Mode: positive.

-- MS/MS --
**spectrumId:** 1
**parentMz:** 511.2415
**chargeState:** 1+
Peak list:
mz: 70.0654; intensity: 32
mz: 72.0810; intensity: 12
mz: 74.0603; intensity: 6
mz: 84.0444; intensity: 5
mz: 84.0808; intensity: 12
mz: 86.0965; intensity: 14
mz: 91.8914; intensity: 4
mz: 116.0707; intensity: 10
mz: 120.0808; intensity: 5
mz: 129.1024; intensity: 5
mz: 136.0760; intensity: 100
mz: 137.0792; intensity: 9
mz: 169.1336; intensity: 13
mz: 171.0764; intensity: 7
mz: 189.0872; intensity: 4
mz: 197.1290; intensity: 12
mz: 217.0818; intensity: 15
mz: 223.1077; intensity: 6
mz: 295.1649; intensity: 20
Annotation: Likely formula C23H34N4O9 ([M+H]+, ion C23H35N4O9+). A better scan would help confirm this. Retention time: 153 s.
Candidates for C23H34N4O9 [M+H]+, with the chance of each: CC(C)CC(NC(=O)C(Cc1ccc(O)cc1)NC(=O)C(CC(=O)O)NC(=O)C(N)C(C)O)C(=O)O (in silico) 0.05; CCC(C)C(NC(=O)C(Cc1ccc(O)cc1)NC(=O)C(CC(=O)O)NC(=O)C(N)C(C)O)C(=O)O (in silico) 0.05; none of these 0.90

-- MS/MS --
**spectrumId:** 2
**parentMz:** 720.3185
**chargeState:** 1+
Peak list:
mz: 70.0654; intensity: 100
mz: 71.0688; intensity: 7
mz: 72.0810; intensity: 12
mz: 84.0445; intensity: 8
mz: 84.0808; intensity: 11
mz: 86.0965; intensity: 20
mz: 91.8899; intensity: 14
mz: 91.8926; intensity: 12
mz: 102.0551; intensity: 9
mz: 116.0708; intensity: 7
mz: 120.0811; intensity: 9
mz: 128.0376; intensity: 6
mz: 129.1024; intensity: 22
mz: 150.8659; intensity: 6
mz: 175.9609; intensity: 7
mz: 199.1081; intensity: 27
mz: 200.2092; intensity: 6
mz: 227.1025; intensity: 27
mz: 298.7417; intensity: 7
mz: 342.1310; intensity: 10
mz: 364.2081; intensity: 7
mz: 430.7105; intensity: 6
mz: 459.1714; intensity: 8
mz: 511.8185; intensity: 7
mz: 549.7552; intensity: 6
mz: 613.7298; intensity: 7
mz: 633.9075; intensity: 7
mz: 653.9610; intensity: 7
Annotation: Fragments with one fitting formula: 129.1024 C6H13N2O+, 120.0811 C8H10N+, 102.0551 C4H8NO2+, 86.0965 C5H12N+, 84.0808 C5H10N+, 84.0445 C4H6NO+, 72.0810 C4H10N+, 70.0654 C4H8N+. Commonly read as 86.0965 (leucine or isoleucine immonium), 70.0654 (proline immonium), though other structures fit. No confident formula. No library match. Retention time: 154 s.

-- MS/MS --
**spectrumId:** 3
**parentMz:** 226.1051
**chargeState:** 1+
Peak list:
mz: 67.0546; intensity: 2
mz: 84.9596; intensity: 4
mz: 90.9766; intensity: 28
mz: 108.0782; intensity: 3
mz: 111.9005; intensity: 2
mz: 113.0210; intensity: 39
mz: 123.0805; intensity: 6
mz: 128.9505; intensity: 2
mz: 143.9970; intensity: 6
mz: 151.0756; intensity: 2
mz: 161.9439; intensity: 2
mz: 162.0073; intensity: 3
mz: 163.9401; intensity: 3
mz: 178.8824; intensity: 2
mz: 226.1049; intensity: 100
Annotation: Fragments: 151.0756 C9H11O2+, 123.0805 C8H11O+, 113.0210 C3H6NaO3+, 108.0782 C5H11NNa+, 67.0546 C5H7+. Best ion formula, uncertain: C9H17NNaO4+. Retention time: 155 s.

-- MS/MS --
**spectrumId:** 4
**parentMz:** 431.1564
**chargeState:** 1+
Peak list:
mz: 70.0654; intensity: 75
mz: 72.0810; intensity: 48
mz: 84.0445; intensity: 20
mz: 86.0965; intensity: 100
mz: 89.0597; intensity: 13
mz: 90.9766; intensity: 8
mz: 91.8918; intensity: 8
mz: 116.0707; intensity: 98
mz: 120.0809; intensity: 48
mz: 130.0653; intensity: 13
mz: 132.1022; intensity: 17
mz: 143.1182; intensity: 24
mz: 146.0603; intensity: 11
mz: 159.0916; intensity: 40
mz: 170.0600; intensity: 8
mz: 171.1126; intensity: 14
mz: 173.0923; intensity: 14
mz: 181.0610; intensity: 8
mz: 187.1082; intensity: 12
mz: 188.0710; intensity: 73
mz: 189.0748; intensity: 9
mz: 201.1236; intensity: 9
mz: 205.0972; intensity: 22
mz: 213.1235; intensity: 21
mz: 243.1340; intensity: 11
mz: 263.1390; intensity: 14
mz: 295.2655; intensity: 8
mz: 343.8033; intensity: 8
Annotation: Formula candidates: C20H23N4O7+ 0.60. If right, neutral C20H22N4O7, [M+H]+. Under C20H23N4O7+: peaks explained: 188.0710 C11H10NO2+, 116.0707 C5H10NO2+, 86.0965 C5H12N+, 70.0654 C4H8N+. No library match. Retention time: 165 s.

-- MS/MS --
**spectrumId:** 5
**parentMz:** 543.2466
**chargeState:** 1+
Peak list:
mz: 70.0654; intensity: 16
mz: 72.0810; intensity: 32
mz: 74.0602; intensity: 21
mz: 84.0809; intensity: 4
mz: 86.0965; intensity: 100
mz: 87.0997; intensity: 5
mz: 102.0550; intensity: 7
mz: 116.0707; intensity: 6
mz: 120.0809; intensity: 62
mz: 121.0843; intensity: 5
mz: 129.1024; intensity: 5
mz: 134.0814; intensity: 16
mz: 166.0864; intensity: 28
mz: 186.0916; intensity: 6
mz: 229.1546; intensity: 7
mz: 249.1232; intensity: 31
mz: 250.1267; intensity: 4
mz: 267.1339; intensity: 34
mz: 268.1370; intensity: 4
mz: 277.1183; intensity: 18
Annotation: Assigned ions: 267.1339 C13H19N2O4+, 120.0809 C8H10N+, 86.0965 C5H12N+, 72.0810 C4H10N+. Likely formula C27H34N4O8 ([M+H]+, ion C27H35N4O8+). Retention time: 167 s.
Candidates for C27H34N4O8 [M+H]+, with the chance of each: CC(O)C(NC(=O)C(CCC(=O)O)NC(=O)C(N)Cc1ccccc1)C(=O)NC(Cc1ccccc1)C(=O)O (in silico) 0.15; none of these 0.85

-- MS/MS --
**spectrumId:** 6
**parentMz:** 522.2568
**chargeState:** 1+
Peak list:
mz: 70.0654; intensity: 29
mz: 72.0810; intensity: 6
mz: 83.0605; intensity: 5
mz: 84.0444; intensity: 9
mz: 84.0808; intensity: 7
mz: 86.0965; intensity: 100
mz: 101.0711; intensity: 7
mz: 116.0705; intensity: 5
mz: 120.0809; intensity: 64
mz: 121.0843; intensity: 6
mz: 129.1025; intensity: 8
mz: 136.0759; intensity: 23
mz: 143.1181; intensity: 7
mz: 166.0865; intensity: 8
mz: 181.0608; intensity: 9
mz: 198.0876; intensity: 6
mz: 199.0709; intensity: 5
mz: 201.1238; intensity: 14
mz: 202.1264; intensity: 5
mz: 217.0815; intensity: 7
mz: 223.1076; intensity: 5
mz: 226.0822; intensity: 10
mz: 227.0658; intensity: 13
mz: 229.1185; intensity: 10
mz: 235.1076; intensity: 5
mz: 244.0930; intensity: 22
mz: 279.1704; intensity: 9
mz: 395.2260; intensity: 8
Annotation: Assigned ions: 244.0930 C9H14N3O5+, 201.1238 C9H17N2O3+, 136.0759 C8H10NO+, 120.0809 C8H10N+, 86.0965 C5H12N+, 70.0654 C4H8N+. Likely formula C24H35N5O8 ([M+H]+, ion C24H36N5O8+). Retention time: 168 s.

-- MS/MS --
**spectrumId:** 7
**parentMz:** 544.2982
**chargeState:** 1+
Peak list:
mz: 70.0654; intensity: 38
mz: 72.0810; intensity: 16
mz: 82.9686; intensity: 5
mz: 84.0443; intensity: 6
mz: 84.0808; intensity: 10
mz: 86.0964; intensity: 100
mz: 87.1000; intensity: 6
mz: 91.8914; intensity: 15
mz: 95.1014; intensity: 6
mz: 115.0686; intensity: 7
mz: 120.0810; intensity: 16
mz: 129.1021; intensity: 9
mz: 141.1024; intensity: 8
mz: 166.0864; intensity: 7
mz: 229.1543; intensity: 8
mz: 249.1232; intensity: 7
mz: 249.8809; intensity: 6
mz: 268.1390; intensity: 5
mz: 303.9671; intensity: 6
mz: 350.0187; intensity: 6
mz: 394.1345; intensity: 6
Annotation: Fragments with one fitting formula: 141.1024 C7H13N2O+, 129.1021 C6H13N2O+, 120.0810 C8H10N+, 86.0964 C5H12N+, 84.0808 C5H10N+, 84.0443 C4H6NO+, 72.0810 C4H10N+, 70.0654 C4H8N+. Commonly read as 120.0810 (phenylalanine immonium), 86.0964 (leucine or isoleucine immonium), 70.0654 (proline immonium), though other structures fit. No confident formula. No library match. Retention time: 168 s.

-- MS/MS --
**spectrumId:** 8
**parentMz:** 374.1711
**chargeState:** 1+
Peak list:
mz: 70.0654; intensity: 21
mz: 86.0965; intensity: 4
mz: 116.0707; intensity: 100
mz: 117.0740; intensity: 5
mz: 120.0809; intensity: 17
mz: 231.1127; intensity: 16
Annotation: [M+H]+ of C19H23N3O5; a weak lead is O=C1CCC(C(=O)NC(Cc2ccccc2)C(=O)N2CCCC2C(=O)O)N1 or something close to it. Retention time: 171 s.
Candidates, with the chance of each: O=C1CCC(C(=O)NC(Cc2ccccc2)C(=O)N2CCCC2C(=O)O)N1 as [M+H]+ 0.61; Glu-Phe-Pro, NC(CCC(=O)O)C(=O)NC(Cc1ccccc1)C(=O)N1CCCC1C(=O)O as [M+H-H2O]+ 0.08; none of these 0.31

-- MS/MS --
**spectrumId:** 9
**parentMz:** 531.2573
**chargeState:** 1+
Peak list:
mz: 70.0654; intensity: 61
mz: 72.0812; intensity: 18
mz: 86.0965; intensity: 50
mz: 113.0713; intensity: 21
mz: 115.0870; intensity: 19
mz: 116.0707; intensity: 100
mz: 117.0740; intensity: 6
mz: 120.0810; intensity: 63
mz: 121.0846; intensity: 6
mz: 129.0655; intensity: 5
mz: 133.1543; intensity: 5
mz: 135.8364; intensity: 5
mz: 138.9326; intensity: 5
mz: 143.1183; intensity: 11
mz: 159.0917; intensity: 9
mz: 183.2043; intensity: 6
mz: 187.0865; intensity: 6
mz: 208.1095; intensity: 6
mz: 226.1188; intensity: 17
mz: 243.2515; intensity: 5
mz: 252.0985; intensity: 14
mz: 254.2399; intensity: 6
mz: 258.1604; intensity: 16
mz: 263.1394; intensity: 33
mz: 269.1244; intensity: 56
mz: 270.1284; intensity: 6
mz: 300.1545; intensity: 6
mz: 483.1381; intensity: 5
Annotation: Fragments with one fitting formula: 143.1183 C7H15N2O+, 120.0810 C8H10N+, 116.0707 C5H10NO2+, 115.0870 C5H11N2O+, 113.0713 C5H9N2O+, 86.0965 C5H12N+, 72.0812 C4H10N+, 70.0654 C4H8N+. Commonly read as 120.0810 (phenylalanine immonium), 86.0965 (leucine or isoleucine immonium), 70.0654 (proline immonium), though other structures fit. No confident formula. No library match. Retention time: 174 s.

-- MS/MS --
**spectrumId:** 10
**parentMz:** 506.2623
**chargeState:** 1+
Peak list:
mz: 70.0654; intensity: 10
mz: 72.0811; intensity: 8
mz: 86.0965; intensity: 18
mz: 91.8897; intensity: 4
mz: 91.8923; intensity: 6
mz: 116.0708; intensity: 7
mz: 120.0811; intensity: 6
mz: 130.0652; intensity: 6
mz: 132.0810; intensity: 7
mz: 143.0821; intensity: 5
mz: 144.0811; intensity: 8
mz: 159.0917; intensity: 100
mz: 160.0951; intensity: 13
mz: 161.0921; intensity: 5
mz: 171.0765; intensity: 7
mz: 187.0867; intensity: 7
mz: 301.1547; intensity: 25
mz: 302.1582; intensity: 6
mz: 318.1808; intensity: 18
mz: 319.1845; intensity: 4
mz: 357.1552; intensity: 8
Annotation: Fragments with one fitting formula: 171.0765 C7H11N2O3+, 159.0917 C10H11N2+, 144.0811 C10H10N+, 132.0810 C9H10N+, 116.0708 C5H10NO2+, 86.0965 C5H12N+, 72.0811 C4H10N+, 70.0654 C4H8N+. Commonly read as 159.0917 (tryptophan immonium), 86.0965 (leucine or isoleucine immonium), though other structures fit. No confident formula. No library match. Retention time: 175 s.

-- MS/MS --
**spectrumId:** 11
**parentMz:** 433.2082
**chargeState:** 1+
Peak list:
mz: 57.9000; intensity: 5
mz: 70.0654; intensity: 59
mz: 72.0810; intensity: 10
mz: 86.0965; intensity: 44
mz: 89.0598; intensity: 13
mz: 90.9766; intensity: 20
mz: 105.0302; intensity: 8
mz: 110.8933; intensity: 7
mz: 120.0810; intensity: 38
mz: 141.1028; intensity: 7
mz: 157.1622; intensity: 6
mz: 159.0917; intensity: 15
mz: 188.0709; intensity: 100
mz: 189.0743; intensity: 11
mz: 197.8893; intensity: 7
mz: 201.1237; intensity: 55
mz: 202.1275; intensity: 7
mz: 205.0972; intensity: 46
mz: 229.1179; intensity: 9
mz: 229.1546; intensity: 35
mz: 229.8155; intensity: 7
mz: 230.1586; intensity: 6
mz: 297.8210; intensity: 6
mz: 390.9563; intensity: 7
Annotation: Fragments: 205.0972 C11H13N2O2+, 201.1237 C9H17N2O3+, 188.0709 C11H10NO2+, 120.0810 C8H10N+, 86.0965 C5H12N+, 70.0654 C4H8N+. [M+H]+ of C21H28N4O6; a weak lead is CC(C)CC(NC(=O)C(N)CC(=O)O)C(=O)NC(Cc1c[nH]c2ccccc12)C(=O)O or something close to it. Retention time: 177 s.
Candidates for C21H28N4O6 [M+H]+, with the chance of each: CC(C)CC(NC(=O)C(N)CC(=O)O)C(=O)NC(Cc1c[nH]c2ccccc12)C(=O)O 0.15; CCC(C)C(NC(=O)C(N)CC(=O)O)C(=O)NC(Cc1c[nH]c2ccccc12)C(=O)O 0.15; CC(C)CC(N)C(=O)NC(CC(=O)O)C(=O)NC(Cc1c[nH]c2ccccc12)C(=O)O 0.08; CCC(C)C(N)C(=O)NC(CC(=O)O)C(=O)NC(Cc1c[nH]c2ccccc12)C(=O)O 0.04; none of these 0.58

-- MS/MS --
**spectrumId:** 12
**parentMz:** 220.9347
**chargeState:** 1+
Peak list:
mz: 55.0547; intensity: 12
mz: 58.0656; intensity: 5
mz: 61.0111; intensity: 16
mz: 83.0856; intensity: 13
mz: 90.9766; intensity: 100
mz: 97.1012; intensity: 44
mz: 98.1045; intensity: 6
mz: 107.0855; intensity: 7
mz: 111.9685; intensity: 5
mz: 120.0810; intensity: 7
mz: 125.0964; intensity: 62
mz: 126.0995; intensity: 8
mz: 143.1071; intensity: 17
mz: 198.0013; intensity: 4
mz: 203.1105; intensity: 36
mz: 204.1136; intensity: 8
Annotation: Likely inorganic or metal-containing ion. A better scan would help confirm this. Retention time: 181 s.

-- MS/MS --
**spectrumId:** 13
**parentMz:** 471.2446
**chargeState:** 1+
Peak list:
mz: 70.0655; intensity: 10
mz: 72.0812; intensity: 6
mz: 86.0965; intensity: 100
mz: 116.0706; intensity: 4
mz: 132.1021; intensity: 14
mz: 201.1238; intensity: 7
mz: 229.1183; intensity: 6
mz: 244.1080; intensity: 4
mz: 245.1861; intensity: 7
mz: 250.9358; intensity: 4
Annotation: Peaks explained: 245.1861 C12H25N2O3+, 132.1021 C6H14NO2+, 86.0965 C5H12N+, 70.0655 C4H8N+. Best ion formula, uncertain: C21H35N4O8+. Retention time: 182 s.

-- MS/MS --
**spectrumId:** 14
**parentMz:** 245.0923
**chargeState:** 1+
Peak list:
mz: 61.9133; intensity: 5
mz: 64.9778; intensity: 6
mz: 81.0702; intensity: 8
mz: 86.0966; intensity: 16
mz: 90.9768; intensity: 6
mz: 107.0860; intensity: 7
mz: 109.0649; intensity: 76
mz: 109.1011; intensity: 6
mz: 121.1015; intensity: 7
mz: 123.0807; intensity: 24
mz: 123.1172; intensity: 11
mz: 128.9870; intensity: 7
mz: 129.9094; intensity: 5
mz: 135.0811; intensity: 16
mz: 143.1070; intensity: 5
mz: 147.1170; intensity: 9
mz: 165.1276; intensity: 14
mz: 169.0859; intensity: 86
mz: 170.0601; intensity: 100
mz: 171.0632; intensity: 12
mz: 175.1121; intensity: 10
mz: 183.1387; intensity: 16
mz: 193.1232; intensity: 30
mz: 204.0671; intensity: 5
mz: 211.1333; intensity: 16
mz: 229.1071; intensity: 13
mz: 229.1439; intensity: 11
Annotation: Losses from the precursor: C2H5NO2 to 170.0601. Fragment formulas: 170.0601 C11H8NO+, 135.0811 C9H11O+, 109.0649 C7H9O+. Likely formula C13H12N2O3 ([M+H]+, ion C13H13N2O3+). Retention time: 182 s.

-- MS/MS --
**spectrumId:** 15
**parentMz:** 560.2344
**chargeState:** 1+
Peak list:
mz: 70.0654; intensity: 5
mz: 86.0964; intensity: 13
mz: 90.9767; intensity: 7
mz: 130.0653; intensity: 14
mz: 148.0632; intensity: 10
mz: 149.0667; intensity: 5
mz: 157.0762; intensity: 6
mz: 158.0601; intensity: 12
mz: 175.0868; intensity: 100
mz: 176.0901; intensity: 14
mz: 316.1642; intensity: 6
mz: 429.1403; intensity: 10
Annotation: Fragments with one fitting formula: 157.0762 C10H9N2+, 130.0653 C9H8N+, 86.0964 C5H12N+. No confident formula. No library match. Retention time: 189 s.

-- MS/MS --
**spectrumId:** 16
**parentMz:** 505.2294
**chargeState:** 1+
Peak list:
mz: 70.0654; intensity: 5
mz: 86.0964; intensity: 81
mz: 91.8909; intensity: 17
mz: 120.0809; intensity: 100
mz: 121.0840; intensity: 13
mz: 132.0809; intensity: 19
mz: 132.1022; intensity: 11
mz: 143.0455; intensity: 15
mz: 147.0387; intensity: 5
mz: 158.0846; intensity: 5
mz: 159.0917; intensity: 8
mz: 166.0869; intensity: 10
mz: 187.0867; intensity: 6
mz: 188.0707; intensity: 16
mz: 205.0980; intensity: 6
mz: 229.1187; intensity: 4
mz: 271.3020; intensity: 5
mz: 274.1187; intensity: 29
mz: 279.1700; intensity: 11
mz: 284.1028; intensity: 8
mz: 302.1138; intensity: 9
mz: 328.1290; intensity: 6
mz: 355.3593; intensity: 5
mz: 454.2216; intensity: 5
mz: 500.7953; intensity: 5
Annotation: Fragments with one fitting formula: 166.0869 C9H12NO2+, 159.0917 C10H11N2+, 143.0455 C5H7N2O3+, 132.1022 C6H14NO2+, 132.0809 C9H10N+, 120.0809 C8H10N+, 86.0964 C5H12N+, 70.0654 C4H8N+. Commonly read as 120.0809 (phenylalanine immonium), 86.0964 (leucine or isoleucine immonium), though other structures fit. Formula candidates: C24H33N4O8+ 0.15. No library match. Retention time: 190 s.

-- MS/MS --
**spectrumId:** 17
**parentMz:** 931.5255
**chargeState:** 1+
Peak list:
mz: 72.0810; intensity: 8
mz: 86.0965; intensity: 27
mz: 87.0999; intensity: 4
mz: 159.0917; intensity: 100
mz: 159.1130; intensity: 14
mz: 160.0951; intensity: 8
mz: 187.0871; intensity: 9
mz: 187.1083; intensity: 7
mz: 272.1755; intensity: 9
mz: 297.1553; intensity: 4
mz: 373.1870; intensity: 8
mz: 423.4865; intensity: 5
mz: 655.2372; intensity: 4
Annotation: Fragment formulas: 159.0917 C10H11N2+, 86.0965 C5H12N+. Likely formula C44H70N10O12 ([M+H]+, ion C44H71N10O12+). Retention time: 204 s.
Candidates for C44H70N10O12 [M+H]+, with the chance of each: CC(C)CC(NC(=O)C(CC(C)C)NC(=O)C(CO)NC(=O)CNC(=O)CNC(=O)C(CC(C)C)NC(=O)C(Cc1c[nH]c2ccccc12)NC(=O)C(NC(=O)C(N)CO)C(C)C)C(=O)O 0.16; none of these 0.84

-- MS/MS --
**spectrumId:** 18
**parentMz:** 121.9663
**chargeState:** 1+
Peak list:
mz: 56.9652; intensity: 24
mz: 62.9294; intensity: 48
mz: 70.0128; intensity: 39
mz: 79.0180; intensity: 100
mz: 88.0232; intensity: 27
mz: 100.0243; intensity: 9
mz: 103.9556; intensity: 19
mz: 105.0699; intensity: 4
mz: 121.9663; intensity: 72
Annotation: Losses from the precursor: H2O to 103.9556. No confident formula. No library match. Retention time: 214 s.

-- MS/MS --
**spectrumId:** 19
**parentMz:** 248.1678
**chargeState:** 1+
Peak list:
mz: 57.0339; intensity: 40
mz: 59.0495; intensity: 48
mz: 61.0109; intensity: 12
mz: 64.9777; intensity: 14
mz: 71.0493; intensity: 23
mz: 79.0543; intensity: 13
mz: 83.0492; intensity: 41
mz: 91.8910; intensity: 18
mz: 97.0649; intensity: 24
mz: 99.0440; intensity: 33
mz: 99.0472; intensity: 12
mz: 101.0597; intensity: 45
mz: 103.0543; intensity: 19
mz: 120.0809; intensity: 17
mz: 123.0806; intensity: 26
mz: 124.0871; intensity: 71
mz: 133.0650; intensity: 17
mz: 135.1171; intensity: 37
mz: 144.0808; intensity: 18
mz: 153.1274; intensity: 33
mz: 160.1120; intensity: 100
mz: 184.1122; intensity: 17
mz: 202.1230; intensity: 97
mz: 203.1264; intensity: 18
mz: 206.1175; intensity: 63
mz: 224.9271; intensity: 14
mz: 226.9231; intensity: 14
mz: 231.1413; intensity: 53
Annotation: Losses from the precursor: NH3 to 231.1413. Fragments with one fitting formula: 101.0597 C5H9O2+, 71.0493 C4H7O+, 59.0495 C3H7O+, 57.0339 C3H5O+. No confident formula. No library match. Retention time: 218 s.

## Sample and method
Species: Homo sapiens
Instrument: Q Exactive
Study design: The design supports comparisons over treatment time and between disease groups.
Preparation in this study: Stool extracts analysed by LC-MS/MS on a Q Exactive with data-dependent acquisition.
Clinical group: Crohn's disease
Material: feces
Time: week 6
Data set: Untargeted Metabolomics Samples UCSD
Accession: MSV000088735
